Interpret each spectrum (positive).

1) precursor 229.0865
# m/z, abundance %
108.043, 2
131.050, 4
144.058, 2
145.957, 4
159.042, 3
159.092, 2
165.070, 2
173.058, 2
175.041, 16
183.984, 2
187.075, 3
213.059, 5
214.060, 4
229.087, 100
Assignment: Composition C14H13O3+; not identified further. RT = 13.6 min

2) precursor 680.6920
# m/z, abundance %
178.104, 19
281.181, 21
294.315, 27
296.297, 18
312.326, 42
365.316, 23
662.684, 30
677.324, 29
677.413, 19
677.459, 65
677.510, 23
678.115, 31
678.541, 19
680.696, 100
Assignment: Best ion formula, uncertain: C44H90NO3+. Some main peaks are unassigned, so the spectrum may be mixed. RT = 13.5 min

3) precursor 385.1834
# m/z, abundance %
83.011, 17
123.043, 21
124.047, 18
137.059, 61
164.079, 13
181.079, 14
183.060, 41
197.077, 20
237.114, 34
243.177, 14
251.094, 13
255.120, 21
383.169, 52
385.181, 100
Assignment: Unknown. RT = 13.4 min

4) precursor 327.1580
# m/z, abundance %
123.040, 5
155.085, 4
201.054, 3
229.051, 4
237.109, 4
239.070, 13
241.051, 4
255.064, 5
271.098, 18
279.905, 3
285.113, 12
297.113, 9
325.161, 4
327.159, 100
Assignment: Composition C20H23O4+; not identified further. A better scan would help confirm this. RT = 13.5 min

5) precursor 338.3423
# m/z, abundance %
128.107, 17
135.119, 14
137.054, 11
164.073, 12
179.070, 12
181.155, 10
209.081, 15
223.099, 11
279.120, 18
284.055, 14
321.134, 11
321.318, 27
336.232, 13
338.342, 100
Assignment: Best ion formula, uncertain: C22H44NO+. A better scan would help confirm this. RT = 13.6 min

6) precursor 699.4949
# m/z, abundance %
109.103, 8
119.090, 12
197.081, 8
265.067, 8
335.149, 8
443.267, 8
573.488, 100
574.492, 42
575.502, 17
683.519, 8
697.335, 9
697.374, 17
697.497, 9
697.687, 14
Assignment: Best ion formula, uncertain: C39H72O8P+. A better scan would help confirm this. RT = 13.4 min

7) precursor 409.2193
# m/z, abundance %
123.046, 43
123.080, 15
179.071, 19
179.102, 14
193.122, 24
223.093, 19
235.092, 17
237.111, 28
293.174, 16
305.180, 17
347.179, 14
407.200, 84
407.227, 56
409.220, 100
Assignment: Best ion formula, uncertain: C20H34NaO7+. The call may need more than this one scan. RT = 13.4 min

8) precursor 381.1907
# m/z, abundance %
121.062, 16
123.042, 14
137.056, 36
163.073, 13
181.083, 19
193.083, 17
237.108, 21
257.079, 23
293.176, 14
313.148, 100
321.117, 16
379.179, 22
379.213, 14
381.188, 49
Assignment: Best ion formula, uncertain: C20H29O7+. The call may need more than this one scan. Some main peaks are unassigned, so the spectrum may be mixed. RT = 13.5 min

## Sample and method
Sample origin: Citrus sinensis
Mass spectrometer: maXis 4G
Preparation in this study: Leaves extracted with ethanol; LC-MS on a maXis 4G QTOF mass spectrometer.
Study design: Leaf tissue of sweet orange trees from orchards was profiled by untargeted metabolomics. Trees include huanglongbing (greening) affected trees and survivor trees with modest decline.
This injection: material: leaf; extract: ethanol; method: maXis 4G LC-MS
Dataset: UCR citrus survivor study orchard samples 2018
